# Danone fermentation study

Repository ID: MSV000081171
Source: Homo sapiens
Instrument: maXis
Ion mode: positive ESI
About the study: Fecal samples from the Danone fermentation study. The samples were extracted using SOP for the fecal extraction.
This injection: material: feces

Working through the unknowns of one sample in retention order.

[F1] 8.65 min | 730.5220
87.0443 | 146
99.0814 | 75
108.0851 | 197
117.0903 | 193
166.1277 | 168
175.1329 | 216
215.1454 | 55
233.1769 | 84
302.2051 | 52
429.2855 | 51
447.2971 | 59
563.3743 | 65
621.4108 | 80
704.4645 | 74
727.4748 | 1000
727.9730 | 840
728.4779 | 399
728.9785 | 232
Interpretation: By mass alone: 117.0903 C6H13O2+, 87.0443 C4H7O2+. Formula: undetermined. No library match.

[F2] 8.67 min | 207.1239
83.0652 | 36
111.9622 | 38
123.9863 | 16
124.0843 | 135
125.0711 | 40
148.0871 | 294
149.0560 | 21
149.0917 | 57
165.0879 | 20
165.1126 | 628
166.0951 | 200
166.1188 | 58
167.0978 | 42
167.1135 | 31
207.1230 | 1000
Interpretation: Ion formula C10H15N4O+; adduct and structure open. A better scan would help confirm this. (p = 0.98).
Assigned peaks: 207.1230 = C10H15N4O+ (precursor); 165.1126 = C8H13N4+ (C2H2O lost); 148.0871 = C8H10N3+ (C2H5NO lost); 125.0711 = C6H9N2O+ (C4H6N2 lost)

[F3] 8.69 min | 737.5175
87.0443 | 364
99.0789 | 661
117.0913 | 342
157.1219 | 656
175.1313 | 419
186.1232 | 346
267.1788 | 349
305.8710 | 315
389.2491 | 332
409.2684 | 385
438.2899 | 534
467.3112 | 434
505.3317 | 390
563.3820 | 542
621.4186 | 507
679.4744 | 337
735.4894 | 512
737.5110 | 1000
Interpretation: By mass alone: 157.1219 C9H17O2+, 117.0913 C6H13O2+, 87.0443 C4H7O2+. Formula: undetermined. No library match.

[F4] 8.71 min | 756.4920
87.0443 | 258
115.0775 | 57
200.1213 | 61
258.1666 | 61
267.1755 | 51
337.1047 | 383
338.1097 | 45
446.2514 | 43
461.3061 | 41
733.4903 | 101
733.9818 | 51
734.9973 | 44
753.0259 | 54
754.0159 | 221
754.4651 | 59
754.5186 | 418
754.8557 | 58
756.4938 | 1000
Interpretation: By mass alone: 87.0443 C4H7O2+. Formula: undetermined. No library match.

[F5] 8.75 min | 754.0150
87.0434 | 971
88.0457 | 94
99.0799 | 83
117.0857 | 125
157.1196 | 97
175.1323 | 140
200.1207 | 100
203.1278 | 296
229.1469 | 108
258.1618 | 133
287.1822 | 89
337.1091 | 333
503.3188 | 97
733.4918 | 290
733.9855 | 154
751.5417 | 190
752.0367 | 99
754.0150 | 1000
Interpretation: By mass alone: 99.0799 C6H11O+, 87.0434 C4H7O2+. Formula: undetermined. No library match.

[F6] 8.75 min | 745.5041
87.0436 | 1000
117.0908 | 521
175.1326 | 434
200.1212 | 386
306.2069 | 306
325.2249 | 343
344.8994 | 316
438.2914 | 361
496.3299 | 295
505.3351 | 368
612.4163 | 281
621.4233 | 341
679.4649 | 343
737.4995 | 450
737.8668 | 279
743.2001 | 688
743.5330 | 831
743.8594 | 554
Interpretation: By mass alone: 117.0908 C6H13O2+, 87.0436 C4H7O2+. Formula: undetermined. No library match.

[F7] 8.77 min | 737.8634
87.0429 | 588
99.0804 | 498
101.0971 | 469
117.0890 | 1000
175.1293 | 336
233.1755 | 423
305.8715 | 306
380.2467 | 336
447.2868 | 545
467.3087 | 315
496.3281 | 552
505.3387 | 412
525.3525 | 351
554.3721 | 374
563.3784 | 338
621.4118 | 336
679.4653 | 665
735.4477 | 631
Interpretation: By mass alone: 99.0804 C6H11O+. Formula: undetermined. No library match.

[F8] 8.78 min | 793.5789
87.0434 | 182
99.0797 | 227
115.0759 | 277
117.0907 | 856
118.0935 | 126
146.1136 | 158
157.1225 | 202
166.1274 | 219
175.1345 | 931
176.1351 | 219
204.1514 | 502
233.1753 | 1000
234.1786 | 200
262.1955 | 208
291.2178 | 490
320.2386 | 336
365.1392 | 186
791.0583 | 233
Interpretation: By mass alone: 117.0907 C6H13O2+, 99.0797 C6H11O+, 87.0434 C4H7O2+. Formula: undetermined. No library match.
